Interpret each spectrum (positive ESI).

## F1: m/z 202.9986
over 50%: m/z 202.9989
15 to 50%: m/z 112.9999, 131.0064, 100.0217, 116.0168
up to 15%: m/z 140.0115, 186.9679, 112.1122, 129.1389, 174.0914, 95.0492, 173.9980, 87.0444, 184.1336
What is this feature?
No confident match or formula. Retention 5.6 min.

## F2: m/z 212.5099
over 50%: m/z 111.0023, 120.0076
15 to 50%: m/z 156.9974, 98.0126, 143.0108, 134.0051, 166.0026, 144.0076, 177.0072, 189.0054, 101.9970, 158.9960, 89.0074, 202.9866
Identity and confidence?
No confident match or formula. Retention 5.2 min.

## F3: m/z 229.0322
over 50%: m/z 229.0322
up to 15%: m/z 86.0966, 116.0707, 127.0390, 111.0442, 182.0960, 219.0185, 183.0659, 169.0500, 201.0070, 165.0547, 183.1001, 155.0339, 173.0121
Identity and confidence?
Unknown. Retention 5.5 min.

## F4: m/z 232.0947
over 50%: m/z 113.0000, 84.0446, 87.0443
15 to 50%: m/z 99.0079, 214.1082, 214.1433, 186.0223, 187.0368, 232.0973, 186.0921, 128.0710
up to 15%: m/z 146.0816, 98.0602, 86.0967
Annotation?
Ion formula probably C11H15NNaO3+. Another ion of the same compound would help confirm this. Retention 5.6 min.
Peaks:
- 232.0973: C11H15NNaO3+ (precursor)
- 187.0368: C9H8NaO3+ (C2H7N lost)
- 146.0816: C6H12NO3+ (C5H3Na lost)
- 128.0710: C6H10NO2+ (C5H5NaO lost)
- 99.0079: C4H3O3+ (C7H12NNa lost)
- 98.0602: C5H8NO+ (C6H7NaO2 lost)
- 87.0443: C4H7O2+ (C7H8NNaO lost)
- 86.0967: C5H12N+ (C6H3NaO3 lost)
- 84.0446: C4H6NO+ (C7H9NaO2 lost)

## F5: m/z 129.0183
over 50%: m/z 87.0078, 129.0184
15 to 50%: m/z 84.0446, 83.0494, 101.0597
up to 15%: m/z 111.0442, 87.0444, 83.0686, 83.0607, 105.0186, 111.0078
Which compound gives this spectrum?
Ion formula probably C5H5O4+. Retention 4.9 min.

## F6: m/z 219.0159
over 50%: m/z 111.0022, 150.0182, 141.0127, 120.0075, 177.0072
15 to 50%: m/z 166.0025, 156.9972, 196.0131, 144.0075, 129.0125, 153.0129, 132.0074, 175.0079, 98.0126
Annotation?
Unassigned. Retention 5.1 min.

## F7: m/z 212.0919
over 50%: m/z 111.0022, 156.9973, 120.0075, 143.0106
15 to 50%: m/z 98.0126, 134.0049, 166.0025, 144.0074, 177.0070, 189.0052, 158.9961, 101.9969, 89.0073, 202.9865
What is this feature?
Ion formula C10H14NO4+; adduct and structure open. This scan alone may not settle the call. Some main peaks are unassigned, so the spectrum may be mixed. Retention 4.9 min.

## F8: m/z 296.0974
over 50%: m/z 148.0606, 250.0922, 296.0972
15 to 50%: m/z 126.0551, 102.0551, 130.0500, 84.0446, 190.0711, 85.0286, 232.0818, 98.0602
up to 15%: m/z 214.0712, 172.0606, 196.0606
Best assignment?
Likely formula C10H17NO9 ([M+H]+, ion C10H18NO9+). Retention 5.6 min.
Peaks:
- 296.0972: C10H18NO9+ (precursor)
- 250.0922: C9H16NO7+ (CH2O2 lost)
- 232.0818: C9H14NO6+ (CH2O2 + H2O lost)
- 214.0712: C9H12NO5+ (CH6O4 lost)
- 196.0606: C9H10NO4+ (CH8O5 lost)
- 190.0711: C7H12NO5+ (C3H6O4 lost)
- 172.0606: C7H10NO4+ (C3H8O5 lost)
- 148.0606: C5H10NO4+ (C5H8O5 lost)
- 130.0500: C5H8NO3+ (C5H10O6 lost)
- 126.0551: C6H8NO2+ (C4H10O7 lost)
- 102.0551: C4H8NO2+ (C6H10O7 lost)
- 98.0602: C5H8NO+ (C5H10O8 lost)
- 85.0286: C4H5O2+
- 84.0446: C4H6NO+
Ranked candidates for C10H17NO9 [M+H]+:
- 0.17 O=C(O)CCC(NCC(O)C(O)C(O)C(=O)O)C(=O)O (in silico)
- 0.83 none of these

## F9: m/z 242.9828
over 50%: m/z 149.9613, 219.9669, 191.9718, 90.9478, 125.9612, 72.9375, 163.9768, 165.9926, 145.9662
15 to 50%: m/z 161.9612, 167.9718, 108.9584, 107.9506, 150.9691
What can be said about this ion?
Likely inorganic or metal-containing ion. Retention 5.5 min.

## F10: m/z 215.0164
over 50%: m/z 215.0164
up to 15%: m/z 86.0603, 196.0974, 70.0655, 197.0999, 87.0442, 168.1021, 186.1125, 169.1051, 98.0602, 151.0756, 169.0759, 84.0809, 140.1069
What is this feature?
Small ions: 87.0442 C4H7O2+. Retention 5.7 min.

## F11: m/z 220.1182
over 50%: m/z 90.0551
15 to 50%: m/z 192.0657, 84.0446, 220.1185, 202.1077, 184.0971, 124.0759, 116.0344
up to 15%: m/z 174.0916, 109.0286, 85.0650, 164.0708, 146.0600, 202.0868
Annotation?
Tentatively pantothenic acid, CC(C)(CO)C(O)C(=O)NCCC(=O)O (C9H17NO5, [M+H]+). Retention 6.2 min.
Peaks:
- 220.1185: C9H18NO5+ (precursor)
- 202.1077: C9H16NO4+ (H2O lost)
- 184.0971: C9H14NO3+ (2 H2O lost)
- 124.0759: C7H10NO+ (C2H8O4 lost)
- 116.0344: C4H6NO3+ (C5H12O2 lost)
- 109.0286: C6H5O2+ (C3H13NO3 lost)
- 90.0551: C3H8NO2+ (C6H10O3 lost)
- 85.0650: C5H9O+ (C4H9NO4 lost)
- 84.0446: C4H6NO+ (C5H12O4 lost)
Ranked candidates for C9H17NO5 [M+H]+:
- 0.59 pantothenic acid, CC(C)(CO)C(O)C(=O)NCCC(=O)O
- 0.08 CC(C)(CO)C(O)C(=O)OCCC(N)=O
- 0.04 3-[(3,5-dihydroxy-3-methylpentanoyl)amino]propanoic acid, CC(O)(CCO)CC(=O)NCCC(=O)O
- 0.29 none of these

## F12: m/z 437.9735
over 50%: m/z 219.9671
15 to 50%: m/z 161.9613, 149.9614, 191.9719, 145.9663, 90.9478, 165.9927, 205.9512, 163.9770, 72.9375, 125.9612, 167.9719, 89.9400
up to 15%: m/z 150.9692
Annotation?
Likely inorganic or metal-containing ion. Retention 5.2 min.

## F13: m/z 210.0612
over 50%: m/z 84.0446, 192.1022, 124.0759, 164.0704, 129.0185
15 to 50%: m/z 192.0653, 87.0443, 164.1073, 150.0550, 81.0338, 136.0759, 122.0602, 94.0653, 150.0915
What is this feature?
Ion formula C6H12NO7+; adduct and structure open. Retention 5.4 min.

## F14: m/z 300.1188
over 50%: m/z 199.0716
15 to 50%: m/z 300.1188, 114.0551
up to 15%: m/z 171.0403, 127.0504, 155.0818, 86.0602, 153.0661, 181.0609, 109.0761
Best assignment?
Likely formula C12H17N3O6 ([M+H]+, ion C12H18N3O6+). Likely class: Carboxylic acids and derivatives. Retention 5.5 min.
Peaks:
- 300.1188: C12H18N3O6+ (precursor)
- 199.0716: C8H11N2O4+ (C4H7NO2 lost)
- 181.0609: C8H9N2O3+ (C4H9NO3 lost)
- 171.0403: C6H7N2O4+ (C6H11NO2 lost)
- 155.0818: C7H11N2O2+ (C5H7NO4 lost)
- 153.0661: C7H9N2O2+ (C5H9NO4 lost)
- 127.0504: C5H7N2O2+ (C7H11NO4 lost)
- 114.0551: C5H8NO2+ (C7H10N2O4 lost)
- 86.0602: C4H8NO+

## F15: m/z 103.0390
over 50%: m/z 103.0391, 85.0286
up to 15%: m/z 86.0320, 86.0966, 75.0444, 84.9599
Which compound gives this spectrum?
Precursor loses H2O to 85.0286. Small ions: 85.0286 C4H5O2+, 75.0444 C3H7O2+. Retention 5.1 min.

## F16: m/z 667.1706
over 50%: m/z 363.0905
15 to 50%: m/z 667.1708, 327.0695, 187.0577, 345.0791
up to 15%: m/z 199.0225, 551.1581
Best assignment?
[M+Na]+ of C24H36O20; a weak lead is CC1OC(O)C(OC2OC(C(=O)O)C(OC3OC(C)C(O)C(O)C3OC3OC(C(=O)O)=CC(O)C3O)C(O)C2O)C(O)C1O or something close to it. Likely class: Organooxygen compounds. Retention 5.6 min.
Peaks:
- 667.1708: C24H36NaO20+ (precursor)
- 551.1581: C20H32NaO16+ (C4H4O4 lost)
- 363.0905: C12H20NaO11+
- 345.0791: C12H18NaO10+
- 327.0695: C12H16NaO9+
- 199.0225: C6H8NaO6+
- 187.0577: C6H12NaO5+
Ranked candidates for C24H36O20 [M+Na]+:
- 0.56 CC1OC(O)C(OC2OC(C(=O)O)C(OC3OC(C)C(O)C(O)C3OC3OC(C(=O)O)=CC(O)C3O)C(O)C2O)C(O)C1O
- 0.06 CC1OC(O)C(OC2OC(C(=O)O)C(OC3OC(C)C(O)C(OC4OC(C(=O)O)=CC(O)C4O)C3O)C(O)C2O)C(O)C1O
- 0.38 none of these

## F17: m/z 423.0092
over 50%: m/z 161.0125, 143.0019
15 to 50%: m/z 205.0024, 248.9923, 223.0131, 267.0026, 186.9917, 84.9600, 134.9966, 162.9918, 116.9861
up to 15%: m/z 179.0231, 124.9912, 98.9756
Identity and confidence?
Likely metal adduct ion. Retention 5.2 min.

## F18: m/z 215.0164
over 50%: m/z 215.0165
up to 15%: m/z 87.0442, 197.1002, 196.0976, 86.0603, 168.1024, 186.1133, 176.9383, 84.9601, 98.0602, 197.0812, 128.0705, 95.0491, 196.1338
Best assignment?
Small ions: 87.0442 C4H7O2+. Retention 6.1 min.

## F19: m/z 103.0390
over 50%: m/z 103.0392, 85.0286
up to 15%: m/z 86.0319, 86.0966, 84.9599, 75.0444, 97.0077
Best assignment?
Precursor loses H2O to 85.0286. Small ions: 85.0286 C4H5O2+, 75.0444 C3H7O2+. Retention 5.4 min.

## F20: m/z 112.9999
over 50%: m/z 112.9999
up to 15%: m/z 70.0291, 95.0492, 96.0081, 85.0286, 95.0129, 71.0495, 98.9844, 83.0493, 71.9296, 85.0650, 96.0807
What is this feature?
Ion formula probably CH6O4P+. Retention 5.9 min.

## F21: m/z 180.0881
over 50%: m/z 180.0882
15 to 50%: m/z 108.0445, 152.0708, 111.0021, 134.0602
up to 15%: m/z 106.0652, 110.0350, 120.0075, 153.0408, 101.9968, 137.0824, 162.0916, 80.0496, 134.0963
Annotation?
Likely formula C7H9N5O ([M+H]+, ion C7H10N5O+). Retention 5.4 min.

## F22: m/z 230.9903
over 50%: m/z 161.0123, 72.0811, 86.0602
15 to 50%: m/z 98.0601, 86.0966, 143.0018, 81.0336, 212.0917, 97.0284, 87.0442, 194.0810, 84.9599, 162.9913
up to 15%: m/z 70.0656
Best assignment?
Unknown. Retention 5.0 min.

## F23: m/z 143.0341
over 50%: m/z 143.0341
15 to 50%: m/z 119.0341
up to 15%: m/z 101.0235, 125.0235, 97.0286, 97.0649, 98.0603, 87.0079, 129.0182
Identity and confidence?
Ion formula C6H7O4+; adduct and structure open. Retention 5.2 min.

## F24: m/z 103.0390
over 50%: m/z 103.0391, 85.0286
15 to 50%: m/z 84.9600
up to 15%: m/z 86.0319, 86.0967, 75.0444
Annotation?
Precursor loses H2O to 85.0286, CO to 75.0444. Small ions: 85.0286 C4H5O2+, 75.0444 C3H7O2+. Retention 5.8 min.

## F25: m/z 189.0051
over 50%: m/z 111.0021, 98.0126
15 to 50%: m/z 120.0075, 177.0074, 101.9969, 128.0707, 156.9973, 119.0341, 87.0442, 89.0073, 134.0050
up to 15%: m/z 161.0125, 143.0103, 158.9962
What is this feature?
No annotation. Retention 5.1 min.

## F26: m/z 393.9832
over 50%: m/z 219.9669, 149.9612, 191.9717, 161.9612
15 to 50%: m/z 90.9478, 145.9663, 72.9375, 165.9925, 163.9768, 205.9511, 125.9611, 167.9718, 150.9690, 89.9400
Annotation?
Likely inorganic or metal-containing ion. Retention 5.0 min.

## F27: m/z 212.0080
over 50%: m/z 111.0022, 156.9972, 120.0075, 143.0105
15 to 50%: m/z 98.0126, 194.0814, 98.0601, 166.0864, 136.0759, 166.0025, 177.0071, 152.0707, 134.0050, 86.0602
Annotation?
Precursor loses CH2O2 to 166.0025. Retention 5.5 min.

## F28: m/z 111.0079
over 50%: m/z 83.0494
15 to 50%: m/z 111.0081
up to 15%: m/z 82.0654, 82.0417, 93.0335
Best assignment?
Ion formula C5H3O3+; adduct and structure open. May be an in-source fragment. Retention 5.3 min.

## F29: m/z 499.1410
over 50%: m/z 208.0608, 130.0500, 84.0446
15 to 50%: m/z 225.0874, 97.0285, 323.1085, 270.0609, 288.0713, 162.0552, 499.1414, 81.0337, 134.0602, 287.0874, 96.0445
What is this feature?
Likely formula C17H26N2O15 ([M+H]+, ion C17H27N2O15+). Retention 5.6 min.
Peaks:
- 499.1414: C17H27N2O15+ (precursor)
- 323.1085: C11H19N2O9+ (C6H8O6 lost)
- 288.0713: C11H14NO8+
- 287.0874: C11H15N2O7+
- 270.0609: C11H12NO7+
- 225.0874: C10H13N2O4+
- 208.0608: C10H10NO4+
- 162.0552: C9H8NO2+
- 134.0602: C8H8NO+
- 130.0500: C5H8NO3+
- 97.0285: C5H5O2+
- 96.0445: C5H6NO+
- 84.0446: C4H6NO+
- 81.0337: C5H5O+

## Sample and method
Sample origin: Solanum lycopersicum
Acquired on: Q Exactive
Material: Core
Extract: methanol-water (1:1)
Method: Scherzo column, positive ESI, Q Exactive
Data set: Tomato Endophyte Positive Mode
Repository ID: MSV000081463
